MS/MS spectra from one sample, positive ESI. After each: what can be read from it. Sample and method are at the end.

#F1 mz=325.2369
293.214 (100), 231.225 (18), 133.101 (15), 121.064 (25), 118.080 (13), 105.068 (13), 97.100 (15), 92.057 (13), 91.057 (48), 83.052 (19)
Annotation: Ion formula probably C19H33O4+. Some main peaks are unassigned, so the spectrum may be mixed. RT = 4.3 min

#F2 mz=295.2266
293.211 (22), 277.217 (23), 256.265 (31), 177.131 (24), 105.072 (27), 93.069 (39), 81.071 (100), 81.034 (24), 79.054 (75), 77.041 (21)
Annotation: Ion C18H31O3+, likely [M+H]+ of C18H30O3; structure open. RT = 4.3 min

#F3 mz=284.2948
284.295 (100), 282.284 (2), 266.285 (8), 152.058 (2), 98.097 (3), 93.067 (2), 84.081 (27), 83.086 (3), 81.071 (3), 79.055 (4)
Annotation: Ion C18H38NO+, likely [M+H]+ of C18H37NO; structure open. RT = 4.5 min.
Peak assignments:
m/z 79.055 C6H7+
m/z 81.071 C6H9+
m/z 83.086 C6H11+
m/z 84.081 C5H10N+
m/z 98.097 C6H12N+
m/z 266.285 C18H36N+ loss of H2O
m/z 284.295 precursor

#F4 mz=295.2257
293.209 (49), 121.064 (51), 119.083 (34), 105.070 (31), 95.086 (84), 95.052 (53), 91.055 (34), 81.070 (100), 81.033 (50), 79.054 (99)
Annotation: Ion C18H31O3+, likely [M+H]+ of C18H30O3; structure open. RT = 4.1 min.
Peak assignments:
m/z 79.054 C6H7+
m/z 81.033 C5H5O+
m/z 81.070 C6H9+
m/z 91.055 C7H7+
m/z 95.086 C7H11+
m/z 105.070 C8H9+
m/z 121.064 C8H9O+

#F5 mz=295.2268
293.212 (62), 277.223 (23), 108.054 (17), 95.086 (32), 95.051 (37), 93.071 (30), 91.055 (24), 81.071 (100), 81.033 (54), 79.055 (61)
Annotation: Ion C18H31O3+, likely [M+H]+ of C18H30O3; structure open. RT = 4.5 min.
Candidates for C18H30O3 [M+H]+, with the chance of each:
8-(5-hexylfuran-2-yl)octanoic acid, CCCCCCc1ccc(CCCCCCCC(=O)O)o1: 0.07
colneleic acid, CCCCCC=CC=COC=CCCCCCCC(=O)O: 0.03
none of these: 0.90
Peak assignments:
m/z 79.055 C6H7+
m/z 81.033 C5H5O+
m/z 81.071 C6H9+
m/z 91.055 C7H7+
m/z 93.071 C7H9+
m/z 95.086 C7H11+

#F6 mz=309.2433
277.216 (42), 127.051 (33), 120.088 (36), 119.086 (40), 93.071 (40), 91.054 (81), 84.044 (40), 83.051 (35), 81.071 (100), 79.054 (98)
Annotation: Ion formula probably C19H33O3+. RT = 4.4 min

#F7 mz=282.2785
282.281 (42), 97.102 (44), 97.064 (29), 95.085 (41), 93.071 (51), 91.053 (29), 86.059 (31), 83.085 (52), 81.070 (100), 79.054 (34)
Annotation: Probably FA 18:1 amide, C18H35NO, as [M+H]+. RT = 4.0 min.
Peak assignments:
m/z 79.054 C6H7+
m/z 81.070 C6H9+
m/z 83.085 C6H11+
m/z 86.059 C4H8NO+
m/z 91.053 C7H7+
m/z 93.071 C7H9+
m/z 95.085 C7H11+
m/z 97.064 C6H9O+
m/z 97.102 C7H13+
m/z 282.281 precursor

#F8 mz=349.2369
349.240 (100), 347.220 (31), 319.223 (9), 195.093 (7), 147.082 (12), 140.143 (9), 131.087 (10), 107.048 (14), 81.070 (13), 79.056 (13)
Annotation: Ion C21H33O4+, likely [M+H]+ of C21H32O4; structure open. RT = 4.1 min

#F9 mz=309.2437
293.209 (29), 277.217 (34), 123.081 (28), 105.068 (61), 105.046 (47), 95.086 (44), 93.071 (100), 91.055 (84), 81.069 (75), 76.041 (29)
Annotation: Ion formula probably C19H33O3+. Some main peaks are unassigned, so the spectrum may be mixed. RT = 4.4 min

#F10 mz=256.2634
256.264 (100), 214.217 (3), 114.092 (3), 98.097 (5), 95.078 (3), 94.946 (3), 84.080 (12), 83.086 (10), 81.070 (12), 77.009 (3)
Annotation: Ion C16H34NO+, likely [M+H]+ of C16H33NO; structure open. RT = 4.3 min.
Peak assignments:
m/z 81.070 C6H9+
m/z 83.086 C6H11+
m/z 84.080 C5H10N+
m/z 98.097 C6H12N+
m/z 114.092 C6H12NO+
m/z 214.217 C13H28NO+ loss of C3H6
m/z 256.264 precursor

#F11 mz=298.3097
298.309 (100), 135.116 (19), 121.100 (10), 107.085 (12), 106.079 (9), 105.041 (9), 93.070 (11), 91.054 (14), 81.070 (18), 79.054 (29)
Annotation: Ion formula probably C19H40NO+. This scan alone may not settle the call. RT = 4.4 min

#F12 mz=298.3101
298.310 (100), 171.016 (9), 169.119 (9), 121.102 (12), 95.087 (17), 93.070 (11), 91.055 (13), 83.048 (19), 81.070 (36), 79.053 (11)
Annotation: Ion formula probably C19H40NO+. RT = 4.4 min

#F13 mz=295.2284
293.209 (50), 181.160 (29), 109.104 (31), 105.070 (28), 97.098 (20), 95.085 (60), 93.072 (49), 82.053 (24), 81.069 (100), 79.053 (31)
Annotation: Ion formula probably C18H31O3+. RT = 4.5 min

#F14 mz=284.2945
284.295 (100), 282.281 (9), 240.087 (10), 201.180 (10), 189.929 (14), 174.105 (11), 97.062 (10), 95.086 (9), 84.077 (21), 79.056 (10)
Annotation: Ion C18H38NO+, likely [M+H]+ of C18H37NO; structure open. RT = 4.7 min

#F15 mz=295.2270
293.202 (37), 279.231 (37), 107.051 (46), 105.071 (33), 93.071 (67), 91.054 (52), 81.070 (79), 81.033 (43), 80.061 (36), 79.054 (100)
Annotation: Composition C18H31O3+; not identified further. This scan alone may not settle the call. RT = 4.2 min.
Peak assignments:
m/z 79.054 C6H7+
m/z 81.033 C5H5O+
m/z 81.070 C6H9+
m/z 91.054 C7H7+
m/z 93.071 C7H9+

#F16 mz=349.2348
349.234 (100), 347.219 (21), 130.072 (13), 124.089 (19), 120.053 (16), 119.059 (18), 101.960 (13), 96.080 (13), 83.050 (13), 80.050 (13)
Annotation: Low-mass fragments fit 96.080 C6H10N+, 83.050 C5H7O+, 80.050 C5H6N+. RT = 4.4 min

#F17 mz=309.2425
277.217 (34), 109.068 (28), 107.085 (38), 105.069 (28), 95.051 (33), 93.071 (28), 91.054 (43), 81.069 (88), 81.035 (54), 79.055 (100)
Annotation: Ion formula probably C19H33O3+. RT = 4.0 min.
Peak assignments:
m/z 79.055 C6H7+
m/z 81.069 C6H9+
m/z 91.054 C7H7+
m/z 93.071 C7H9+
m/z 105.069 C8H9+
m/z 107.085 C8H11+
m/z 277.217 C18H29O2+ loss of CH4O

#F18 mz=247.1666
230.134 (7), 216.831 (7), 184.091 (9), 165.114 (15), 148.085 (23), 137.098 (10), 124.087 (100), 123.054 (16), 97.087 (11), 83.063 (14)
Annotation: Composition C12H19N6+; not identified further. This scan alone may not settle the call. RT = 4.7 min.
Peak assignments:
m/z 124.087 C6H10N3+
m/z 165.114 C8H13N4+ loss of C4H6N2

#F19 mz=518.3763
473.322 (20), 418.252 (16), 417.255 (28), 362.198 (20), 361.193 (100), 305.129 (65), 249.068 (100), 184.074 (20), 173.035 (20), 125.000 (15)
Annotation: Mass differences fit C2H7N to 473.322. RT = 4.7 min

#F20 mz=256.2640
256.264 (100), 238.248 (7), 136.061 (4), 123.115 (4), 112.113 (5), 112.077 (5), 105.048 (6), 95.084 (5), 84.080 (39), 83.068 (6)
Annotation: Composition C16H34NO+; not identified further. This scan alone may not settle the call. RT = 4.3 min

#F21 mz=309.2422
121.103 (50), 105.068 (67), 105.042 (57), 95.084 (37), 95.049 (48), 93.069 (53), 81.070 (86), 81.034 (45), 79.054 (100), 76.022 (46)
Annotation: Composition C19H33O3+; not identified further. Some main peaks are unassigned, so the spectrum may be mixed. RT = 4.1 min

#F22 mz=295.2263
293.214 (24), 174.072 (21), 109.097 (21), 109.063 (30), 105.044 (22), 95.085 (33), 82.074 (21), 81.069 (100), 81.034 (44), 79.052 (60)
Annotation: Composition C18H31O3+; not identified further. Some main peaks are unassigned, so the spectrum may be mixed. RT = 4.5 min

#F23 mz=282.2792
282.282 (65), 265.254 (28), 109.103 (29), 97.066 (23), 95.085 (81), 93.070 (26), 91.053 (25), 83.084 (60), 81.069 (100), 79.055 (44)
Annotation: Mass differences fit NH3 to 265.254. Formula candidates: C18H36NO+ 0.85. If right, neutral C18H35NO, [M+H]+. Under C18H36NO+: main product ions: 265.254 C18H33O+, 97.066 C6H9O+, 95.085 C7H11+, 93.070 C7H9+, 91.053 C7H7+, 83.084 C6H11+, 81.069 C6H9+, 79.055 C6H7+. RT = 4.0 min

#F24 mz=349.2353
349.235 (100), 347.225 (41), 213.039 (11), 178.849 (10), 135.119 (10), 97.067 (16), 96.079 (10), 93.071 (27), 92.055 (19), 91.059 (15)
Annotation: Composition C21H33O4+; not identified further. This scan alone may not settle the call. RT = 4.1 min

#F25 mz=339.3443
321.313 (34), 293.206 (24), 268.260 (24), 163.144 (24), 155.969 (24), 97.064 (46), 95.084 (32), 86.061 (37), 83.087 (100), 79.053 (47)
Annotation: Ion formula probably C22H44NO+. What was isolated is the M+1 isotope of that ion. RT = 4.5 min

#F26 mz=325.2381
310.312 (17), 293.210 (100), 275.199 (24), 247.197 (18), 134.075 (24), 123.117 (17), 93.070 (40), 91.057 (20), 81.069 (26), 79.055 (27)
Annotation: Ion formula probably C19H33O4+. RT = 4.3 min

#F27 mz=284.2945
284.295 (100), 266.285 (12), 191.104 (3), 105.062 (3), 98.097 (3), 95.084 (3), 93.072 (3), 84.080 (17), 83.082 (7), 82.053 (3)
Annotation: Ion C18H38NO+, likely [M+H]+ of C18H37NO; structure open. RT = 4.5 min

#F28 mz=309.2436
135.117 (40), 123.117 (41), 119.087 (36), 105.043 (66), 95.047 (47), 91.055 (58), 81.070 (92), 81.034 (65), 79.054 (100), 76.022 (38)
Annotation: Ion formula probably C19H33O3+. This scan alone may not settle the call. RT = 4.1 min.
Peak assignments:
m/z 79.054 C6H7+
m/z 81.034 C5H5O+
m/z 81.070 C6H9+
m/z 91.055 C7H7+
m/z 119.087 C9H11+
m/z 123.117 C9H15+
m/z 135.117 C10H15+

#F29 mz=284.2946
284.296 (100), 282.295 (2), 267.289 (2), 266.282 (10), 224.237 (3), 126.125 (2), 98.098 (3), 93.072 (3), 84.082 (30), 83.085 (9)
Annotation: Ion C18H38NO+, likely [M+H]+ of C18H37NO; structure open. RT = 4.5 min.
Peak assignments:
m/z 83.085 C6H11+
m/z 84.082 C5H10N+
m/z 224.237 C15H30N+ loss of C3H8O
m/z 284.296 precursor

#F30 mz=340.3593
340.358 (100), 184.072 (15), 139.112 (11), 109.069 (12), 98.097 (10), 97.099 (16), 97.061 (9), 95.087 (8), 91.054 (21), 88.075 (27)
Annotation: Low-mass fragments fit 98.097 C6H12N+, 95.087 C7H11+, 91.054 C7H7+, 88.075 C4H10NO+. RT = 4.7 min

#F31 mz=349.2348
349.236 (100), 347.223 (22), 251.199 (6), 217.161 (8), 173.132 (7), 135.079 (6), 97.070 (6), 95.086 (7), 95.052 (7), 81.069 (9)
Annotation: Composition C21H33O4+; not identified further. This scan alone may not settle the call. RT = 4.1 min

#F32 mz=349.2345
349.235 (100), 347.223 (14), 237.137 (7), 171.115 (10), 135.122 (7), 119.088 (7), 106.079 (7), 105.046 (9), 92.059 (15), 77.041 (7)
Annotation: Composition C21H33O4+; not identified further. This scan alone may not settle the call. RT = 4.0 min

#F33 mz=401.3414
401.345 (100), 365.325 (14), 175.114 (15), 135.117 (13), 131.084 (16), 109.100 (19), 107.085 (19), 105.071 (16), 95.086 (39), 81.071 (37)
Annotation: Low-mass fragments fit 135.117 C10H15+, 107.085 C8H11+, 105.071 C8H9+, 95.086 C7H11+, 81.071 C6H9+. RT = 4.3 min

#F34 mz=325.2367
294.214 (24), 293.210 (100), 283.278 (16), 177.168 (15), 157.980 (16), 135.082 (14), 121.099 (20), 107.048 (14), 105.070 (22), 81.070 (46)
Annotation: Ion formula probably C19H33O4+. RT = 4.3 min

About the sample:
Organism or sample type: Mus musculus
MS platform: maXis
This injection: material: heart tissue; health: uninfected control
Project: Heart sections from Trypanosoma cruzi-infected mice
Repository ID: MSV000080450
